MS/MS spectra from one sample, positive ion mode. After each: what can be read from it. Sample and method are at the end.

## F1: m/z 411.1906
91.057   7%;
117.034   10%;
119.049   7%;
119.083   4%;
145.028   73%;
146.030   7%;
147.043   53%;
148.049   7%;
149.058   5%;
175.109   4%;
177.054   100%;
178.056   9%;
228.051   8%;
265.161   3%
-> Ion C23H27N2O5+, likely [M+H]+ of C23H26N2O5; structure open. This scan alone may not settle the call. (p = 0.79). Eluted at 4.2 min.
Ranked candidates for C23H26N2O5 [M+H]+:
  COc1cc(C=CC(=O)NCCCCNC(=O)C=Cc2ccc(O)cc2)ccc1O (0.12)
  Coumaroyl feruloylputrescine, COc1cc(C=CC(=O)N(CCCCN)C(=O)C=Cc2ccc(O)cc2)ccc1O (0.04)
  none of these (0.84)
Fragment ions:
  m/z 177.054 C10H9O3+
  m/z 145.028 C9H5O2+
  m/z 119.049 C8H7O+
  m/z 117.034 C8H5O+

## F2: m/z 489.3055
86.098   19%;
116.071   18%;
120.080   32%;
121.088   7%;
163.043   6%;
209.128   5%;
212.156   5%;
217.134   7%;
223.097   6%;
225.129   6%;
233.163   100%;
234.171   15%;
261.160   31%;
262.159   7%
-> Ion C26H41N4O5+, likely [M+H]+ of C26H40N4O5; structure open. (p = 0.78). Eluted at 4.2 min.
Fragment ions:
  m/z 262.159 C19H20N+
  m/z 261.160 C15H21N2O2+
  m/z 234.171 C11H24NO4+
  m/z 217.134 C13H17N2O+
  m/z 209.128 C11H17N2O2+
  m/z 120.080 C8H10N+
  m/z 116.071 C5H10NO2+

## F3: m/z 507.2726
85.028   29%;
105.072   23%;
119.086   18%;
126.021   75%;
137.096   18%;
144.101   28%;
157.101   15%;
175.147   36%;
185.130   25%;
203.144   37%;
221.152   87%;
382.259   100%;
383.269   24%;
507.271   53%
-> Ion formula probably C23H43N2O8S+. (p = 0.54). Eluted at 4.2 min.
Ranked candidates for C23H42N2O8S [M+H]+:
  C[N+](C)(C)CC(CC(=O)[O-])OC(=O)CCCCCCCC=CCCCC(=O)NCCS(=O)(=O)O (in silico) (0.19)
  none of these (0.81)
Fragment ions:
  m/z 507.271 C23H43N2O8S+ precursor
  m/z 382.259 C21H36NO5+
  m/z 221.152 C14H21O2+
  m/z 175.147 C13H19+
  m/z 157.101 C12H13+
  m/z 144.101 C7H14NO2+
  m/z 137.096 C9H13O+
  m/z 126.021 C2H8NO3S+
  m/z 119.086 C9H11+
  m/z 85.028 C4H5O2+

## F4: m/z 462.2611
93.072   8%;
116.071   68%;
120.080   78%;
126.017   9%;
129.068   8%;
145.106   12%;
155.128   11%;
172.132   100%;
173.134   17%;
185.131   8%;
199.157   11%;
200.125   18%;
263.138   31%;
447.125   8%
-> Ion formula probably C24H36N3O6+. (p = 0.57). Eluted at 4.3 min.
Fragment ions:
  m/z 263.138 C14H19N2O3+
  m/z 172.132 C9H18NO2+
  m/z 120.080 C8H10N+
  m/z 116.071 C5H10NO2+

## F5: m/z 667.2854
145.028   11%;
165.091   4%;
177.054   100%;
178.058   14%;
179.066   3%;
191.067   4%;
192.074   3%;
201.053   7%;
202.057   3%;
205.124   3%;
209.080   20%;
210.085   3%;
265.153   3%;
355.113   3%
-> Ion formula probably C35H43N2O11+. (p = 0.75). Eluted at 4.3 min.
Fragment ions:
  m/z 209.080 C11H13O4+
  m/z 201.053 C12H9O3+
  m/z 177.054 C10H9O3+
  m/z 145.028 C9H5O2+

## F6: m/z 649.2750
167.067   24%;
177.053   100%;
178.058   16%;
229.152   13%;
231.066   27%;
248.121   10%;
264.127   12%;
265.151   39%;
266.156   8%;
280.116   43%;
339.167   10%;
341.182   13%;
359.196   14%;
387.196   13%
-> Ion C35H41N2O10+, likely [M+H]+ of C35H40N2O10; structure open. This scan alone may not settle the call. (p = 0.76). Eluted at 4.3 min.
Fragment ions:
  m/z 359.196 C20H27N2O4+
  m/z 341.182 C14H29O9+
  m/z 339.167 C17H25NO6+•
  m/z 264.127 C17H16N2O+•
  m/z 231.066 C13H11O4+
  m/z 177.053 C10H9O3+

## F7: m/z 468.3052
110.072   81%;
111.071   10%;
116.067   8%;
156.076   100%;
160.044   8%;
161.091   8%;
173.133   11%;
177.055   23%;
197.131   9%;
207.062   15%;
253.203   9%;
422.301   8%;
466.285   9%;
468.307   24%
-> Ion formula probably C24H42N3O6+. (p = 0.59). Eluted at 4.3 min.
Ranked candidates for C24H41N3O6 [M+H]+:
  CCCCCCCCC1OOC(CCCCCCCC(=O)NC(Cc2cnc[nH]2)C(=O)O)O1 (in silico) (0.12)
  none of these (0.88)
Fragment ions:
  m/z 468.307 C24H42N3O6+ precursor
  m/z 422.301 C23H40N3O4+
  m/z 207.062 C6H11N2O6+
  m/z 197.131 C15H17+
  m/z 177.055 C10H9O3+
  m/z 173.133 C13H17+
  m/z 161.091 C6H13N2O3+
  m/z 156.076 C6H10N3O2+

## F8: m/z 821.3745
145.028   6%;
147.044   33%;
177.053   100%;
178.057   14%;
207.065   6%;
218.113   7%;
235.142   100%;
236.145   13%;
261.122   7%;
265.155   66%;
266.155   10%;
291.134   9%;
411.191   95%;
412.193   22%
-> Ion formula probably C46H53N4O10+. (p = 0.90). Eluted at 4.3 min.
Fragment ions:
  m/z 411.191 C23H27N2O5+
  m/z 291.134 C15H19N2O4+
  m/z 266.155 C18H20NO+
  m/z 265.155 C14H21N2O3+
  m/z 261.122 C14H17N2O3+
  m/z 218.113 C8H16N3O4+
  m/z 147.044 C9H7O2+
  m/z 145.028 C9H5O2+

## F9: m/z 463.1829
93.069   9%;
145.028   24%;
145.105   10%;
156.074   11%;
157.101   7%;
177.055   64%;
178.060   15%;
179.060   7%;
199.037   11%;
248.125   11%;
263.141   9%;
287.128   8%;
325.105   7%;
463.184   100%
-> [M+Na]+ of C24H28N2O6; best candidate, uncertain: Diferuloyl putrescine, COc1cc(C=CC(=O)NCCCCNC(=O)C=Cc2ccc(O)c(OC)c2)ccc1O. Another ion of the same compound would help confirm this. (p = 0.64). Eluted at 4.4 min.
Fragment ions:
  m/z 463.184 C24H28N2NaO6+ precursor
  m/z 287.128 C17H19O4+
  m/z 248.125 C12H19NNaO3+
  m/z 199.037 C10H8NaO3+
  m/z 177.055 C10H9O3+
  m/z 157.101 C12H13+
  m/z 145.028 C9H5O2+
  m/z 93.069 C7H9+

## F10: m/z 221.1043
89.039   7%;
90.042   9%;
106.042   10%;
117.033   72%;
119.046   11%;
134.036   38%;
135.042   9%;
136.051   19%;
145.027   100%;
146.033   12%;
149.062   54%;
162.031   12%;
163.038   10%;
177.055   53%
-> Likely calcium adduct ion: CaC6H19N3O3+. (p = 0.62). Eluted at 4.4 min.

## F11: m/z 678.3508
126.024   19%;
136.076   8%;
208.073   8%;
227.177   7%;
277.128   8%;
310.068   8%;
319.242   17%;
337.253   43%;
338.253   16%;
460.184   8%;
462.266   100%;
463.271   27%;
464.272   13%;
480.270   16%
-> [M+H]+ of C32H55NO12S; a weak lead is CC(CCC(=O)NCCS(=O)(=O)O)C1CCC2C3C(O)CC4CC(OC5OC(CO)C(O)C(O)C5O)CCC4(C)C3CC(O)C12C or something close to it. (p = 0.52). Eluted at 4.4 min.
Ranked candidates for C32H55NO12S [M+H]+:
  CC(CCC(=O)NCCS(=O)(=O)O)C1CCC2C3C(O)CC4CC(OC5OC(CO)C(O)C(O)C5O)CCC4(C)C3CC(O)C12C (0.43)
  none of these (0.57)
Fragment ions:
  m/z 460.184 C17H34NO11S+
  m/z 338.253 C16H36NO6+
  m/z 337.253 C24H33O+
  m/z 319.242 C24H31+
  m/z 310.068 C21H12NS+
  m/z 277.128 C12H21O7+
  m/z 136.076 C8H10NO+

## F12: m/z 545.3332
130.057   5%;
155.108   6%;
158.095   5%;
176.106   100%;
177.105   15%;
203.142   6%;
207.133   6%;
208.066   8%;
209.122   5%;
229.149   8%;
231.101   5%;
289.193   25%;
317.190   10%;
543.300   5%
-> Ion C29H45N4O6+, likely [M+H]+ of C29H44N4O6; structure open. This scan alone may not settle the call. (p = 0.73). Eluted at 4.4 min.
Fragment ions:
  m/z 289.193 C22H25+
  m/z 231.101 C14H15O3+
  m/z 207.133 C8H19N2O4+
  m/z 176.106 C11H14NO+
  m/z 158.095 C11H12N+

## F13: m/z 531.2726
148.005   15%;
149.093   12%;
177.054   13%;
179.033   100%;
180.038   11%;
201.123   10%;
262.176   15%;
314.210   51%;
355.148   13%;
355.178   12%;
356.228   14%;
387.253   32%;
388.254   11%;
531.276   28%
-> Ion C23H44N2NaO8S+, likely [M+Na]+ of C23H44N2O8S; structure open. Another ion of the same compound would help confirm this. (p = 0.76). Eluted at 4.4 min.
Fragment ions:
  m/z 531.276 C23H44N2NaO8S+ precursor
  m/z 387.253 C19H40NaO4S+
  m/z 356.228 C15H34NO8+
  m/z 355.178 C15H31O7S+
  m/z 355.148 C14H24N2NaO7+
  m/z 262.176 C14H25NNaO2+
  m/z 201.123 C9H17N2O3+
  m/z 179.033 C9H7O4+
  m/z 177.054 C10H9O3+
  m/z 149.093 C8H14NaO+
  m/z 148.005 C2H7NNaO3S+

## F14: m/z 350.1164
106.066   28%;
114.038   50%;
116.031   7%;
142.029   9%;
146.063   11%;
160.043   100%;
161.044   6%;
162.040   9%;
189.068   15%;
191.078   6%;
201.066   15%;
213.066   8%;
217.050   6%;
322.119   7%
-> [M+H]+ of C16H19N3O4S; probably Ampicillin, CC1(C)SC2C(NC(=O)C(N)c3ccccc3)C(=O)N2C1C(=O)O or a near isomer. Class: Lactams. (p = 0.86). Eluted at 4.5 min.
Ranked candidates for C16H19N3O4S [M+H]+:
  Ampicillin, CC1(C)SC2C(NC(=O)C(N)c3ccccc3)C(=O)N2C1C(=O)O (0.86)
  none of these (0.14)
Fragment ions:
  m/z 217.050 C12H9O4+
  m/z 213.066 C12H9N2O2+
  m/z 201.066 C11H9N2O2+
  m/z 189.068 C7H13N2O2S+
  m/z 160.043 C6H10NO2S+
  m/z 146.063 C6H12NOS+

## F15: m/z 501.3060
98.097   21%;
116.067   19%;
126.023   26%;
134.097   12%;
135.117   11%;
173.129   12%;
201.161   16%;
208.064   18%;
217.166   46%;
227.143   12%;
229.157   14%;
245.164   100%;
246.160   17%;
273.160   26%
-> Ion C27H41N4O5+, likely [M+H]+ of C27H40N4O5; structure open. (p = 0.75). Eluted at 4.5 min.
Fragment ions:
  m/z 273.160 C16H21N2O2+
  m/z 246.160 C14H20N3O+
  m/z 245.164 C15H21N2O+
  m/z 229.157 C14H19N3+•
  m/z 227.143 C16H19O+
  m/z 217.166 C9H21N4O2+
  m/z 208.064 C13H8N2O+•
  m/z 135.117 C10H15+
  m/z 134.097 C9H12N+
  m/z 98.097 C6H12N+

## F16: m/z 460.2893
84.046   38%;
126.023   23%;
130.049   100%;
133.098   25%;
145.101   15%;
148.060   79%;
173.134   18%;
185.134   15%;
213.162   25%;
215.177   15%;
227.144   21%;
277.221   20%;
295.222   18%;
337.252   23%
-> Ion formula probably C23H42NO8+. (p = 0.89). Eluted at 4.6 min.
Fragment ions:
  m/z 213.162 C16H21+
  m/z 148.060 C5H10NO4+
  m/z 145.101 C11H13+
  m/z 130.049 C5H8NO3+

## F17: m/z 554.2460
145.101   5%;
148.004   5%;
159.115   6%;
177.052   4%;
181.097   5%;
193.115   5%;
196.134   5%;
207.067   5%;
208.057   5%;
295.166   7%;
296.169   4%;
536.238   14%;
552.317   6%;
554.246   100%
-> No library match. Formula: undetermined. Losses from the precursor: H2O to 536.238. Low-mass fragments fit 145.101 C11H13+. Eluted at 4.6 min.

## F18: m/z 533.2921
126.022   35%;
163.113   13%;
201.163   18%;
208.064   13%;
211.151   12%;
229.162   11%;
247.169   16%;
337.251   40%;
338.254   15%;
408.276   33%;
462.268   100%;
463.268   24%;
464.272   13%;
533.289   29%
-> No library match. Formula: undetermined. Eluted at 4.6 min.

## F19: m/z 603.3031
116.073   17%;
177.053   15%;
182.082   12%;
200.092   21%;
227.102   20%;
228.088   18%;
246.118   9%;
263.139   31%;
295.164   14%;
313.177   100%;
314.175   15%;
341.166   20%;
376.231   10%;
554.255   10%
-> Ion formula probably C30H43N4O9+. This scan alone may not settle the call. (p = 0.89). Eluted at 4.6 min.
Fragment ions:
  m/z 341.166 C11H25N4O8+
  m/z 314.175 C19H24NO3+
  m/z 313.177 C15H25N2O5+
  m/z 295.164 C15H23N2O4+
  m/z 263.139 C14H19N2O3+
  m/z 228.088 C13H12N2O2+•
  m/z 227.102 C10H15N2O4+
  m/z 200.092 C9H14NO4+
  m/z 182.082 C9H12NO3+
  m/z 177.053 C8H7N3O2+•

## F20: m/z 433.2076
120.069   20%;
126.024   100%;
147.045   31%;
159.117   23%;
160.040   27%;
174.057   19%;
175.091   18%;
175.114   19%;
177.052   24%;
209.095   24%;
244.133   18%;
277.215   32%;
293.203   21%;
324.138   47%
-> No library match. Formula: undetermined. Low-mass fragments fit 159.117 C12H15+. Eluted at 4.6 min.

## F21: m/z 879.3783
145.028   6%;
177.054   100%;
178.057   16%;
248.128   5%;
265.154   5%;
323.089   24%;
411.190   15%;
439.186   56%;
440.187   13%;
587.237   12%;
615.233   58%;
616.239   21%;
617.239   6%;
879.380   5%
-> Ion C48H55N4O12+, likely [M+H]+ of C48H54N4O12; structure open. (p = 0.74). Eluted at 4.6 min.
Fragment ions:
  m/z 439.186 C24H27N2O6+
  m/z 411.190 C23H27N2O5+
  m/z 265.154 C14H21N2O3+
  m/z 248.128 C14H18NO3+
  m/z 177.054 C10H9O3+
  m/z 145.028 C9H5O2+

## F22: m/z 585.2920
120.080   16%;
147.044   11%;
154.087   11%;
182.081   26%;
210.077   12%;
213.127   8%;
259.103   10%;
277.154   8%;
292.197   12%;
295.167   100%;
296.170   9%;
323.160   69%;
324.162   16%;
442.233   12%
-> Ion C30H41N4O8+, likely [M+H]+ of C30H40N4O8; structure open. This scan alone may not settle the call. (p = 0.71). Eluted at 4.6 min.
Fragment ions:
  m/z 442.233 C24H32N3O5+
  m/z 323.160 C16H23N2O5+
  m/z 277.154 C15H21N2O3+
  m/z 259.103 C9H15N4O5+
  m/z 213.127 C15H17O+
  m/z 210.077 C10H12NO4+
  m/z 182.081 C9H12NO3+
  m/z 154.087 C8H12NO2+
  m/z 147.044 C9H7O2+

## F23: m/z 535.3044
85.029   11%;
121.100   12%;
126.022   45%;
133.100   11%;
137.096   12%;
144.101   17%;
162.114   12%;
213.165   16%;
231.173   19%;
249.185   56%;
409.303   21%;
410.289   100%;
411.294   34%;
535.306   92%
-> Ion formula probably C25H47N2O8S+. (p = 0.64). Eluted at 4.7 min.
Ranked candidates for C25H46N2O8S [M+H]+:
  C[N+](C)(C)CC(CC(=O)[O-])OC(=O)CCCCCCCC=CCCCCCC(=O)NCCS(=O)(=O)O (in silico) (0.22)
  none of these (0.78)
Fragment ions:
  m/z 535.306 C25H47N2O8S+ precursor
  m/z 410.289 C23H40NO5+
  m/z 249.185 C16H25O2+
  m/z 231.173 C16H23O+
  m/z 213.165 C16H21+
  m/z 137.096 C9H13O+
  m/z 133.100 C10H13+
  m/z 126.022 C2H8NO3S+
  m/z 121.100 C9H13+

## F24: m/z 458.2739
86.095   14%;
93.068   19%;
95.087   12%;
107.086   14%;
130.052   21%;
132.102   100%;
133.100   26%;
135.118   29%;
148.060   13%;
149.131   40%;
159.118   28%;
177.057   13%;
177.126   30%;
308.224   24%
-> Ion formula C23H40NO8+; adduct and structure open. This scan alone may not settle the call. Eluted at 4.7 min.

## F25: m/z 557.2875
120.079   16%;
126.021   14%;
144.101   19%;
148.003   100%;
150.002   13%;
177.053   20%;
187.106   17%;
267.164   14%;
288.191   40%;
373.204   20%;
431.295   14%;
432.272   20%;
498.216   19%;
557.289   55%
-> Ion formula probably C25H46N2NaO8S+. Another ion of the same compound would help confirm this. (p = 0.66). Eluted at 4.7 min.
Fragment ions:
  m/z 557.289 C25H46N2NaO8S+ precursor
  m/z 373.204 C19H33O5S+
  m/z 288.191 C16H27NNaO2+
  m/z 267.164 C15H25NOS+•
  m/z 187.106 C6H16N2NaO3+
  m/z 177.053 C8H10NaO3+
  m/z 150.002 C3H4NO6+

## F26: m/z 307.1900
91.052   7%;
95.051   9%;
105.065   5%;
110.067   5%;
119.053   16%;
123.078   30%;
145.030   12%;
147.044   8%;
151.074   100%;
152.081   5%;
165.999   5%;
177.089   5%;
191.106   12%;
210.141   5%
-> Ion formula probably C18H27O4+. Some main peaks are unassigned, so the spectrum may be mixed. Eluted at 4.8 min.

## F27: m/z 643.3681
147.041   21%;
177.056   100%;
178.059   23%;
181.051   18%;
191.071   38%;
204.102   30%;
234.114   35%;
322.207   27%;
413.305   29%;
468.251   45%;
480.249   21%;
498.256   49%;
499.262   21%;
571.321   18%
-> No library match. Formula: undetermined. Eluted at 4.8 min.

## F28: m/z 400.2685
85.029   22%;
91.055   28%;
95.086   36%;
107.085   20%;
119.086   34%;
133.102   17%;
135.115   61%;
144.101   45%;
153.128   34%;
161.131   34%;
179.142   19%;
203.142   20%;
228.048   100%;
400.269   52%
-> Ion formula probably C21H38NO6+. Eluted at 4.8 min.

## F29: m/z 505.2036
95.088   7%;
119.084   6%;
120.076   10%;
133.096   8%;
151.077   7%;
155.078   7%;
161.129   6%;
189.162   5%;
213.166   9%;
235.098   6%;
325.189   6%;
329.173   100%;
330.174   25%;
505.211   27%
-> Ion formula C24H34NaO10+; adduct and structure open. This scan alone may not settle the call. (p = 0.90). Eluted at 4.8 min.
Fragment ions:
  m/z 329.173 C18H26NaO4+

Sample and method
Source: Mus musculus
Instrument: maXis
Preparation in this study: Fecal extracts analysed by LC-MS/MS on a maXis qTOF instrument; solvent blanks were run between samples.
Time: week 1
Treatment: antibiotics (ampicillin, vancomycin, neomycin, metronidazole) and bile acid gavage
Material: feces
Method: maXis qTOF, LC-MS/MS
Study: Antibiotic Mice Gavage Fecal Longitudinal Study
Tags: Bile Acids, Gavage Mice, Fecal Longitudinal
